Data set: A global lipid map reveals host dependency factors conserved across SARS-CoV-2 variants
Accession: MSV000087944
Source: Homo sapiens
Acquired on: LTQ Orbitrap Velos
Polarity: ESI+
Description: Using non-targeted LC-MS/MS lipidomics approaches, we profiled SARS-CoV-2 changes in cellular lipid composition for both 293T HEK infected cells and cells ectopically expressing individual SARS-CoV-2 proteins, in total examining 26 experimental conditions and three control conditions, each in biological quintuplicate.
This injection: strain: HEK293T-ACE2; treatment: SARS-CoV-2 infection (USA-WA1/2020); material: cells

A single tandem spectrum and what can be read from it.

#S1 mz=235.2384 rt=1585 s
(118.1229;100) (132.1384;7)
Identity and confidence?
Tentative composition C12H31N2O2+. Confidence 0.72.
Fragment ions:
132.1384: C7H18NO+
118.1229: C6H16NO+
